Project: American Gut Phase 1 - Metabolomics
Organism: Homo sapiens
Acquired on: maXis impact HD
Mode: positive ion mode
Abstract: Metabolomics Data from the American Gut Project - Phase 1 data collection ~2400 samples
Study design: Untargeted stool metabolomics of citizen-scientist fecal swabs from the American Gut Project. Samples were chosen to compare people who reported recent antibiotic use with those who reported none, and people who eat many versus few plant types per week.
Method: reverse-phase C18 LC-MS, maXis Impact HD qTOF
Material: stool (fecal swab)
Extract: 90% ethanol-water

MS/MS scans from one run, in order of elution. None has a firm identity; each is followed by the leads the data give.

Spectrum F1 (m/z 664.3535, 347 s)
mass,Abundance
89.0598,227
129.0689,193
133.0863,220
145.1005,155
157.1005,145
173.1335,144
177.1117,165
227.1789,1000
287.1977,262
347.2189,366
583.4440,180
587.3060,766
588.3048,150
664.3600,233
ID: Best ion formula, uncertain: C31H54NO14+. Another ion of the same compound would help confirm this. Confidence 0.77.
Assigned peaks: 89.0598: C4H9O2+; 129.0689: C10H9+; 145.1005: C11H13+; 157.1005: C12H13+; 177.1117: C8H17O4+; 227.1789: C17H23+; 287.1977: C19H27O2+; 347.2189: C21H31O4+; 587.3060: C29H47O12+ loss of C2H7NO2

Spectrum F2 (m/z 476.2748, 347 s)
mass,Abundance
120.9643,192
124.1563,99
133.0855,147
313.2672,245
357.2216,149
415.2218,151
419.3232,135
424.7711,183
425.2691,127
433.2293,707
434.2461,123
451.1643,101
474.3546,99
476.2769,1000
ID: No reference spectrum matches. No formula scored well. Small ions: 133.0855 C6H13O3+. Possible markers: 133.0855 (polyethylene glycol unit).

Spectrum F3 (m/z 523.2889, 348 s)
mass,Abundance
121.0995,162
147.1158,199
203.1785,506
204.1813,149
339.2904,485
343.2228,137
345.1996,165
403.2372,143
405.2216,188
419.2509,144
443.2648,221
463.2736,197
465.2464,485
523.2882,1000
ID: Best ion formula, uncertain: C26H44NaO9+. This scan alone may not settle the call.

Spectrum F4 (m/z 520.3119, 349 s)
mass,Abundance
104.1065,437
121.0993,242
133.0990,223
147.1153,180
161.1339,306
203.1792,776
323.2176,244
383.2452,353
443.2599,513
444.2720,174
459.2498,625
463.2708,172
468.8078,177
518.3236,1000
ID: Best ion formula, uncertain: C25H46NO10+. This scan alone may not settle the call.

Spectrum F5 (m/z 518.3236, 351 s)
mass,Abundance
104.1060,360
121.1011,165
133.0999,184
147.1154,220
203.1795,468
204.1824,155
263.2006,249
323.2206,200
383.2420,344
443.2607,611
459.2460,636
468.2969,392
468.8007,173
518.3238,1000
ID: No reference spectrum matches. No formula scored well. Neutral losses: C3H9N to 459.2460. Small ions: 147.1154 C11H15+, 133.0999 C10H13+, 121.1011 C9H13+, 104.1060 C5H14NO+. Possible markers: 104.1060 (choline).

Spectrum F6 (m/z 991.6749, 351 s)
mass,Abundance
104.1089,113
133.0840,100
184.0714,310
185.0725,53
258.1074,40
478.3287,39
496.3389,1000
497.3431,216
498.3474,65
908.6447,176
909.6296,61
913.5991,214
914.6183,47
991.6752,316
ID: Tentatively the lipid LPC 16:0 (C24H50NO7P, [2M+H]+). Another ion of the same compound would help confirm this. Confidence 0.70.
Assigned peaks: 184.0714: C5H15NO4P+; 258.1074: C8H21NO6P+; 913.5991: C45H91N2O12P2+ loss of C3H10O2; 914.6183: C46H94NO12P2+ loss of C2H7NO2; 991.6752: C48H101N2O14P2+ precursor

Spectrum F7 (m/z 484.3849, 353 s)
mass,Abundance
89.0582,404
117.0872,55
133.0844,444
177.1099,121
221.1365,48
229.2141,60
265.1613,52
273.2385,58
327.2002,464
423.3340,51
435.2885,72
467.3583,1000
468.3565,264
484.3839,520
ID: Ion C24H54NO8+, likely [M+NH4]+ of C24H50O8; structure open. This scan alone may not settle the call. Confidence 0.70.
Assigned peaks: 89.0582: C4H9O2+; 133.0844: C6H13O3+; 177.1099: C8H17O4+; 221.1365: C10H21O5+; 229.2141: C14H29O2+; 265.1613: C12H25O6+; 327.2002: C14H31O8+; 484.3839: C24H54NO8+ precursor
Chance of each structure for C24H50O8 [M+NH4]+: 24% CCCCCCCCCCOCCOCCOCCOCCOCCOCCOCCO; 4% CCCCCCCCCCC(O)COCCOCCOCCOCCOCCOCCO; 72% other

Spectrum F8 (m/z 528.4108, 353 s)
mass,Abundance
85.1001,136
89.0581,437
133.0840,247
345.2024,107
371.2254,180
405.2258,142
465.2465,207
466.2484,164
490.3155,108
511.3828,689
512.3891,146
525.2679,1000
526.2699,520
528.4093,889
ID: Ion C26H58NO9+, likely [M+NH4]+ of C26H54O9; structure open.

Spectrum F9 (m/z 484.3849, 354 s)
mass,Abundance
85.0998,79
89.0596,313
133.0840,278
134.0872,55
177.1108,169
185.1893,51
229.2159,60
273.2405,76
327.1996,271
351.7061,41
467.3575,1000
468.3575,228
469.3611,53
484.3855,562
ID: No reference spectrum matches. Formula candidates: C23H55N3O5P+, score 0.20. Neutral losses: NH3 to 467.3575. Small ions: 89.0596 C4H9O2+, 85.0998 C6H13+. Possible markers: 89.0596 (polyethylene glycol unit).

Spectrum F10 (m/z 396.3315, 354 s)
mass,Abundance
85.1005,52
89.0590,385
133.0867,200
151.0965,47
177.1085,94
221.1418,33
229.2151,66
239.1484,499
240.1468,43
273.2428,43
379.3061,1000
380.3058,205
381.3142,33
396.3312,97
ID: Ion formula C20H46NO6+; adduct and structure open. This scan alone may not settle the call.

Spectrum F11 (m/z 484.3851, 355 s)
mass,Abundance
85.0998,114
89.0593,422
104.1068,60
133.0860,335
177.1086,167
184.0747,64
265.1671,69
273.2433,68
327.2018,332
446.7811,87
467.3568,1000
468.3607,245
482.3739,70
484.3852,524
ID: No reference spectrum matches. Formula candidates: C23H55N3O5P+, score 0.27. Neutral losses: NH3 to 467.3568. Small ions: 133.0860 C6H13O3+, 104.1068 C5H14NO+, 89.0593 C4H9O2+, 85.0998 C6H13+. Possible markers: 133.0860 (polyethylene glycol unit), 89.0593 (polyethylene glycol unit).

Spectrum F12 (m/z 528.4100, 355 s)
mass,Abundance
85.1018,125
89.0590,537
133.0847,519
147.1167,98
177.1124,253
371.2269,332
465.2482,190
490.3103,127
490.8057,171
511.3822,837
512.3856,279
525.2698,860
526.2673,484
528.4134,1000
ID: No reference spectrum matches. No formula scored well. Neutral losses: NH3 to 511.3822. Small ions: 147.1167 C11H15+, 89.0590 C4H9O2+. Possible markers: 89.0590 (polyethylene glycol unit).

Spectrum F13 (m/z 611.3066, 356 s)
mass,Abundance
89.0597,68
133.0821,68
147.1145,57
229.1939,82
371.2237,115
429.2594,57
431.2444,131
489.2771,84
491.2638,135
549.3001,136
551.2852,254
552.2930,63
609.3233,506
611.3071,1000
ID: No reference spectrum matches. No formula scored well. Small ions: 89.0597 C4H9O2+.

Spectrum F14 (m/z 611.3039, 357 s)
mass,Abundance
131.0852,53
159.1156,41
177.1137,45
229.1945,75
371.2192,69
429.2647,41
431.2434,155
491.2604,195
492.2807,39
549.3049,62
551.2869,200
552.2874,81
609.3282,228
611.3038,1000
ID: Best ion formula, uncertain: C29H48NaO12+. This scan alone may not settle the call. Confidence 0.81.
Assigned peaks: 131.0852: C10H11+; 159.1156: C12H15+; 229.1945: C17H25+; 371.2192: C21H32NaO4+; 429.2647: C19H41O10+; 431.2434: C18H39O11+; 611.3038: C29H48NaO12+ precursor

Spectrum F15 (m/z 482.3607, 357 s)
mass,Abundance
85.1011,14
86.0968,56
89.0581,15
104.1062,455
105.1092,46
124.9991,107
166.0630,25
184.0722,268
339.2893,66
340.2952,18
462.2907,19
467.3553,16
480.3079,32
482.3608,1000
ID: Probably LPC O-16:0, C24H52NO6P, as [M+H]+. Confidence 0.74.
Assigned peaks: 86.0968: C5H12N+; 104.1062: C5H14NO+; 124.9991: C2H6O4P+; 184.0722: C5H15NO4P+; 339.2893: C21H39O3+

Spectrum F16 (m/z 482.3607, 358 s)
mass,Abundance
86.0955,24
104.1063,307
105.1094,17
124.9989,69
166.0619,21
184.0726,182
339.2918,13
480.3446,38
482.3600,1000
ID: Probably LPC O-16:0, C24H52NO6P, as [M+H]+. Confidence 0.75.
Assigned peaks: 86.0955: C5H12N+; 104.1063: C5H14NO+; 124.9989: C2H6O4P+; 166.0619: C5H13NO3P+; 184.0726: C5H15NO4P+; 482.3600: C24H53NO6P+ precursor

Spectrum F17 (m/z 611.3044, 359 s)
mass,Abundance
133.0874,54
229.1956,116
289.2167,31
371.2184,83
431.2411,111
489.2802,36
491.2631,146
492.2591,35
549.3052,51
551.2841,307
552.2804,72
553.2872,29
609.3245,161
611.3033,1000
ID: Best ion formula, uncertain: C29H48NaO12+. This scan alone may not settle the call.

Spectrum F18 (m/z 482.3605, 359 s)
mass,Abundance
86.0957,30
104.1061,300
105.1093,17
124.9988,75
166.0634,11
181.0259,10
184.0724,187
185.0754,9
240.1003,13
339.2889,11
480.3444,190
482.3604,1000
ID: Probably LPC O-16:0, C24H52NO6P, as [M+H]+. Confidence 0.75.
Assigned peaks: 86.0957: C5H12N+; 104.1061: C5H14NO+; 124.9988: C2H6O4P+; 184.0724: C5H15NO4P+; 482.3604: C24H53NO6P+ precursor

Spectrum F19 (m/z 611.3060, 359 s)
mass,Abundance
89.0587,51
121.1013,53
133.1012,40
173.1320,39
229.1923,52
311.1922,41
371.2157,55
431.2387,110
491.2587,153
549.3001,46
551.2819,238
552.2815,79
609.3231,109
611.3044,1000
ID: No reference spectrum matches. No formula scored well. Neutral losses: C2H4O2 to 551.2819, C6H12O6 to 431.2387. Small ions: 173.1320 C13H17+, 133.1012 C10H13+, 121.1013 C9H13+, 89.0587 C4H9O2+. Possible markers: 89.0587 (polyethylene glycol unit).

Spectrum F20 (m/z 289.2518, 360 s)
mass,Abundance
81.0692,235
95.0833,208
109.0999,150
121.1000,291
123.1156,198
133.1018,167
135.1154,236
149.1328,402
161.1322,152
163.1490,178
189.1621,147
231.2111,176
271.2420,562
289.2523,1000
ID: Ion C20H33O+, likely [M+H]+ of C20H32O; structure open. Confidence 0.82.
Assigned peaks: 81.0692: C6H9+; 109.0999: C8H13+; 121.1000: C9H13+; 123.1156: C9H15+; 135.1154: C10H15+; 161.1322: C12H17+; 189.1621: C14H21+; 271.2420: C20H31+ loss of H2O; 289.2523: C20H33O+ precursor

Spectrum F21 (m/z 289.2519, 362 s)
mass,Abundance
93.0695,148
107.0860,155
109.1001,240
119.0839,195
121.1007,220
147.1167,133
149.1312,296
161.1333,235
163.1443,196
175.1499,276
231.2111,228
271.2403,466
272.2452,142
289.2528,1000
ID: Ion formula C20H33O+; adduct and structure open. This scan alone may not settle the call.

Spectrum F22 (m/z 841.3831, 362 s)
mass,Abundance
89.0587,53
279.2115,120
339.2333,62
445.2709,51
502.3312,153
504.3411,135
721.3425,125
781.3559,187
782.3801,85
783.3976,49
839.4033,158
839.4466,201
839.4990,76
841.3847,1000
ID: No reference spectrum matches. No formula scored well. Neutral losses: C2H4O2 to 781.3559. Small ions: 89.0587 C4H9O2+. Possible markers: 89.0587 (polyethylene glycol unit).

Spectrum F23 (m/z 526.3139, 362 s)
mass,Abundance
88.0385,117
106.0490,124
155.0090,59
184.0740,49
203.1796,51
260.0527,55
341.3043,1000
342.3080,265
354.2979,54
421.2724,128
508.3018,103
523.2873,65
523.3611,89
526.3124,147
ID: Probably LPS 18:0, C24H48NO9P, as [M+H]+. Confidence 0.75.
Assigned peaks: 88.0385: C3H6NO2+; 106.0490: C3H8NO3+; 155.0090: C3H8O5P+; 184.0740: C12H10NO+; 341.3043: C21H41O3+; 354.2979: C21H40NO3+; 508.3018: C24H47NO8P+ loss of H2O; 526.3124: C24H49NO9P+ precursor

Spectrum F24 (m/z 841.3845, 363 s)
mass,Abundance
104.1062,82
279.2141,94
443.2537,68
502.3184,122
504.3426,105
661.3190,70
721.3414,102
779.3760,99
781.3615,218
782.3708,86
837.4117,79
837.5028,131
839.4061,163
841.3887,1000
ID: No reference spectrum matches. No formula scored well. Neutral losses: C2H4O2 to 781.3615, C6H12O6 to 661.3190. Small ions: 104.1062 C5H14NO+. Possible markers: 104.1062 (choline).

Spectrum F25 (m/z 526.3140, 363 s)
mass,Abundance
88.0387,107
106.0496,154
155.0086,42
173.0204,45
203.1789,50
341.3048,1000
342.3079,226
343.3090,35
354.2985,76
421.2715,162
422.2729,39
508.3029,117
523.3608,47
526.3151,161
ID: Probably LPS 18:0, C24H48NO9P, as [M+H]+. Confidence 0.76.
Assigned peaks: 88.0387: C3H6NO2+; 106.0496: C3H8NO3+; 155.0086: C3H8O5P+; 173.0204: C3H10O6P+; 203.1789: C15H23+; 341.3048: C21H41O3+; 354.2985: C21H40NO3+; 508.3029: C24H47NO8P+ loss of H2O; 526.3151: C24H49NO9P+ precursor

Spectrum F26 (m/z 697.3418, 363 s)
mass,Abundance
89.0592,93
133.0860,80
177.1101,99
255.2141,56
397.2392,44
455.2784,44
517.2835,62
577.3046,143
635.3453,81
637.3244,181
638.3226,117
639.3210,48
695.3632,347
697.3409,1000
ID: Best ion formula, uncertain: C33H54NaO14+. This scan alone may not settle the call.

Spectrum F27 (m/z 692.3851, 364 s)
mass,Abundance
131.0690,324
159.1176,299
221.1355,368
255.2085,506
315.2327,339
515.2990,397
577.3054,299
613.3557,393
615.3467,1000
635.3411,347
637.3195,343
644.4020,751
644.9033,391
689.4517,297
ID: Best ion formula, uncertain: C33H58NO14+. This scan alone may not settle the call.

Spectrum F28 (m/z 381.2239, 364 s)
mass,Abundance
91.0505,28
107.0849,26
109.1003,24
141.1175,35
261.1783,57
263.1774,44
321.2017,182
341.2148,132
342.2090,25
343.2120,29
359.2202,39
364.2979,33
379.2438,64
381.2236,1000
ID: Best ion formula, uncertain: C19H34NaO6+. This scan alone may not settle the call.

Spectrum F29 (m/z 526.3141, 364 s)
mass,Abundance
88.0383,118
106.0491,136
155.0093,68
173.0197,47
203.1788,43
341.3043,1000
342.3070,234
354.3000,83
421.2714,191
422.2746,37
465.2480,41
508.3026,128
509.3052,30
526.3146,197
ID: Probably LPS 18:0, C24H48NO9P, as [M+H]+. Confidence 0.76.
Assigned peaks: 88.0383: C3H6NO2+; 106.0491: C3H8NO3+; 155.0093: C3H8O5P+; 173.0197: C3H10O6P+; 203.1788: C15H23+; 341.3043: C21H41O3+; 354.3000: C21H40NO3+; 508.3026: C24H47NO8P+ loss of H2O; 526.3146: C24H49NO9P+ precursor
